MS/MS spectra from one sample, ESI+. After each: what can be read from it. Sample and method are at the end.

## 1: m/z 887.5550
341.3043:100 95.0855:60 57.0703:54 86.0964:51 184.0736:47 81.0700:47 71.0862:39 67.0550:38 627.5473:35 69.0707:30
No formula scored well. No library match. Retention time: 5.1 min.

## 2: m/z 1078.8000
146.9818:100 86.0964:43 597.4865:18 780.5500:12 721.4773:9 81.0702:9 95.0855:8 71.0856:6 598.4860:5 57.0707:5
No formula scored well. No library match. Retention time: 5.4 min.

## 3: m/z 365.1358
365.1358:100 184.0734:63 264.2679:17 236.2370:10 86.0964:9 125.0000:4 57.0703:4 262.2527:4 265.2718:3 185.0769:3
No formula scored well. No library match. Retention time: 5.2 min.

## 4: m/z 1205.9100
184.0733:100 86.0964:66[C5H12N+] 146.9819:59[C2H5NaO4P+] 125.0010:7 104.1076:7[C5H14NO+] 81.0705:5[C6H9+] 57.0706:5[C4H9+] 95.0859:4[C7H11+] 198.0910:4 85.1017:4
Likely the lipid LPC O-24:1 (C32H66NO6P, [2M+Na]+). Another ion of the same compound would help confirm this. Retention time: 5.4 min.

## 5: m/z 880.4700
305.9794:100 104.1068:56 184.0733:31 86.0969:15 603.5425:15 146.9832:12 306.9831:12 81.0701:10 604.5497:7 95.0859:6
No formula scored well. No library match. Retention time: 5.0 min.

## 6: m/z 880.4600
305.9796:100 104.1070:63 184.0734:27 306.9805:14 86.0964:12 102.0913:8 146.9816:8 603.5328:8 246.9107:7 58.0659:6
No formula scored well. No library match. Retention time: 5.1 min.

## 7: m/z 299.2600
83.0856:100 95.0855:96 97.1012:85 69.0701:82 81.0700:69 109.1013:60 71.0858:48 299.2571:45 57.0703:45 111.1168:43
No formula scored well. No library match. Retention time: 5.4 min.

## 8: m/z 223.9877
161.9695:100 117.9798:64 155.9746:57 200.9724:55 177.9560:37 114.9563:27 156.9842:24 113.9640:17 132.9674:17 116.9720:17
Likely inorganic or metal-containing ion. Retention time: 5.0 min.

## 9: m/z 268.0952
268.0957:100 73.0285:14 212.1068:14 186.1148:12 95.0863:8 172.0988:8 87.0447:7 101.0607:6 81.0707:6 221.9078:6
Ion formula probably C16H14NO3+. A better scan would help confirm this. Retention time: 4.9 min.

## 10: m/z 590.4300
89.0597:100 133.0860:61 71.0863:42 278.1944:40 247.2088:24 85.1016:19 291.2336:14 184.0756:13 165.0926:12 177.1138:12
No formula scored well. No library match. Retention time: 5.1 min.

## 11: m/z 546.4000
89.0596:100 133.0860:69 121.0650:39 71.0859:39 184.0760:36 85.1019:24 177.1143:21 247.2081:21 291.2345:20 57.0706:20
No formula scored well. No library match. Retention time: 5.2 min.

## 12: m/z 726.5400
337.2727:100[C21H37O3+] 184.0736:51[C5H15NO4P+] 81.0699:35[C6H9+] 146.9818:35 95.0855:29[C7H11+] 86.0972:27[C5H12N+] 67.0546:24[C5H7+] 390.2841:23 363.2951:19 69.0707:18[C5H9+]
Ion formula probably C41H77NO7P+. Class: Glycerophospholipids. Retention time: 5.4 min.

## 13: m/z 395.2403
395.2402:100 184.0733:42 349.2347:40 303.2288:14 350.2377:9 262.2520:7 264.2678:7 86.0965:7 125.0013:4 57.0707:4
Losses from the precursor: CH2O2 to 349.2347. No formula scored well. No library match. Retention time: 5.3 min.

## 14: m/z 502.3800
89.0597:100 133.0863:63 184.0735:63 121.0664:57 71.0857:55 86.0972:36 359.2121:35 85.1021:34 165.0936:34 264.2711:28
No formula scored well. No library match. Retention time: 5.2 min.

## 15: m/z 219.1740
219.1742:100[C15H23O+ (precursor)] 57.0703:13[C4H9+] 163.1117:7[C11H15O+ (C4H8 lost)] 203.1455:3 158.0826:1 159.0857:1 161.1334:1[C12H17+ (C3H6O lost)] 87.0443:1 135.0812:1[C9H11O+ (C6H12 lost)] 119.0864:1[C9H11+]
C15H23O+; most likely C15H22O as [M+H]+. No structure assigned. A better scan would help confirm this. Retention time: 5.3 min.
Structure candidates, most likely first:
3,5-Di-tert-butylbenzaldehyde, CC(C)(C)c1cc(C=O)cc(C(C)(C)C)c1 as [M+H]+: 33%
3,5-Di-tert-butyl-4-hydroxybenzyl alcohol, CC(C)(C)c1cc(CO)cc(C(C)(C)C)c1O as [M+H-H2O]+: 5%
not listed: 62%

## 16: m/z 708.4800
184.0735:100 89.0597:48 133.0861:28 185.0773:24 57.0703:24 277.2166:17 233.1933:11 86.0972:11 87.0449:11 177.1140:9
No formula scored well. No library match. Retention time: 5.2 min.

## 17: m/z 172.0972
87.0440:100[C4H7O2+ (C4H7NO lost)] 172.0968:24[C8H14NO3+ (precursor)] 148.9770:22 89.0709:12 130.9666:9 72.0446:8[C3H6NO+] 86.0965:5[C5H12N+ (C3H2O3 lost)] 88.0473:5 125.9610:5 150.0140:4
Ion formula probably C8H14NO3+. A better scan would help confirm this. Retention time: 5.2 min.

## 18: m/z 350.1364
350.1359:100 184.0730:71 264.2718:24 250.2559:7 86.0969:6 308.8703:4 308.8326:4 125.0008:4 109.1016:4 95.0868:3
No formula scored well. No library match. Retention time: 5.0 min.

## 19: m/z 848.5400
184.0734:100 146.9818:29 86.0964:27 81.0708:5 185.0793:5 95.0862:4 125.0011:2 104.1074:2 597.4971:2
No formula scored well. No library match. Retention time: 5.2 min.

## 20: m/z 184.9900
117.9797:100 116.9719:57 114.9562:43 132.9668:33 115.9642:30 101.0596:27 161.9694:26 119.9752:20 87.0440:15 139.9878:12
Likely inorganic or metal-containing ion. Retention time: 5.3 min.

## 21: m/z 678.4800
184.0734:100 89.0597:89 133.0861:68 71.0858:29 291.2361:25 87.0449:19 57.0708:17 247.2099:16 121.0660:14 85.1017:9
No formula scored well. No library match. Retention time: 5.3 min.

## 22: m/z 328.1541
268.0957:100[C16H14NO3+ (C3H8O lost)] 286.1061:54[C16H16NO4+ (C3H6 lost)] 95.0158:31 263.9076:26 286.3145:17 269.1028:9 71.0862:8[C5H11+] 287.3159:6 57.0706:6[C4H9+] 123.1173:6[C9H15+]
C19H22NO4+; most likely C19H21NO4 as [M+H]+. No structure assigned. Retention time: 5.0 min.
Structure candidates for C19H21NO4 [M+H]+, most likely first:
CC(C)OC(=O)c1cc2cc3c4c(c2oc1=O)CCCN4CCC3: 27%
Naloxone, C=CCN1CCC23c4c5ccc(O)c4OC2C(=O)CCC3(O)C1C5: 7%
not listed: 66%

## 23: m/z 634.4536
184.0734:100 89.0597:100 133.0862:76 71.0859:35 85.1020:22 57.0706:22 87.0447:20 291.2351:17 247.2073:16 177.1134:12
No formula scored well. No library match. Retention time: 5.2 min.

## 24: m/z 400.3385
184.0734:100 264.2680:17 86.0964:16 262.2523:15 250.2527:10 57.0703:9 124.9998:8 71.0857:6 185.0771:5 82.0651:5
No formula scored well. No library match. Retention time: 5.3 min.

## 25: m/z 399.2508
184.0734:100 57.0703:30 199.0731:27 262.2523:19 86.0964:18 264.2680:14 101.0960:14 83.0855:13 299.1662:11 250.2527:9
No formula scored well. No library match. Retention time: 5.3 min.

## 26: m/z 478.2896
337.2729:100[C21H37O3+] 86.0964:69[C5H12N+] 339.2883:44[C21H39O3+] 338.2832:26[C17H41NO3P+] 81.0705:23[C6H9+] 184.0757:22[C12H10NO+] 67.0546:16[C5H7+] 83.0858:15[C6H11+] 125.0010:13 419.2622:12
Ion formula probably C23H45NO7P+. Class: Glycerophospholipids. Retention time: 5.0 min.

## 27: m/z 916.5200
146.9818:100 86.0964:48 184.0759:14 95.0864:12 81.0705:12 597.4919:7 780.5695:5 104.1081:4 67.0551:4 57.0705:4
No formula scored well. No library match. Retention time: 5.2 min.

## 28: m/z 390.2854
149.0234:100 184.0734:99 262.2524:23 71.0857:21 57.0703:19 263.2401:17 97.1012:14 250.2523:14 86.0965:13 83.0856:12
No formula scored well. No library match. Retention time: 5.3 min.

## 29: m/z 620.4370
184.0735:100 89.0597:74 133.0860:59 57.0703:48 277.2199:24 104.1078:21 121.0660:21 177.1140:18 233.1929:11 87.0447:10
No formula scored well. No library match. Retention time: 5.2 min.

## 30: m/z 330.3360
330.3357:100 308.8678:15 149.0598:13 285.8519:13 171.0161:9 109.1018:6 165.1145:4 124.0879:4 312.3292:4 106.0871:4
The ion is C20H44NO2+. Retention time: 5.0 min.

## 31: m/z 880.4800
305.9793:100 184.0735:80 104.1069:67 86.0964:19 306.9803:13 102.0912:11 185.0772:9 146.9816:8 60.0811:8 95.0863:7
No formula scored well. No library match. Retention time: 5.3 min.

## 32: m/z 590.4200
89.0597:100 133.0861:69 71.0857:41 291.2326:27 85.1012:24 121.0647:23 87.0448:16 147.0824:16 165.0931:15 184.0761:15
No formula scored well. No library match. Retention time: 5.3 min.

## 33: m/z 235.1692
235.1690:100[C15H23O2+ (precursor)] 179.1066:23[C11H15O2+ from *c1cc(C=O)cc(C(C)(C)C)c1O] 57.0703:17[C4H9+ from *C(C)(C)C] 180.1101:3 213.9228:3 172.9772:2 123.0440:2[C7H7O2+] 219.1403:1 58.0739:1
Likely 3,5-Ditert-butyl-4-hydroxybenzaldehyde, CC(C)(C)c1cc(C=O)cc(C(C)(C)C)c1O (C15H22O2, [M+H]+). Retention time: 5.1 min.
Structure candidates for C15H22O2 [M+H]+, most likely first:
3,5-Ditert-butyl-4-hydroxybenzaldehyde, CC(C)(C)c1cc(C=O)cc(C(C)(C)C)c1O: 87%
3,5-Di-tert-butylsalicylaldehyde, CC(C)(C)c1cc(C=O)c(O)c(C(C)(C)C)c1: 6%
not listed: 7%

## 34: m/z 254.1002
172.0967:100[C8H14NO3+ (C2H3NaO2 lost)] 87.0440:57[C4H7O2+] 254.0994:15[C10H17NNaO5+ (precursor)] 69.0701:12[C5H9+] 173.1005:12 57.0707:12[C4H9+] 186.1130:10[C9H16NO3+ (CHNaO2 lost)] 97.1015:8[C7H13+] 83.0858:8[C6H11+] 71.0864:8[C5H11+]
[M+Na]+ of C10H17NO5; best candidate, uncertain: 2-[acetyl(2-acetyloxyethyl)amino]ethyl acetate, CC(=O)OCCN(CCOC(C)=O)C(C)=O. Retention time: 5.1 min.
Structure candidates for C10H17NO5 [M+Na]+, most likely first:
2-[acetyl(2-acetyloxyethyl)amino]ethyl acetate, CC(=O)OCCN(CCOC(C)=O)C(C)=O: 60%
not listed: 40%

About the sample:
Instrument: Q Exactive
Preparation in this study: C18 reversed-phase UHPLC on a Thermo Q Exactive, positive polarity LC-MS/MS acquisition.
Method: C18 RP-UHPLC, positive mode, Q Exactive
Run type: standard
Data set: ONR HumanStudy
MassIVE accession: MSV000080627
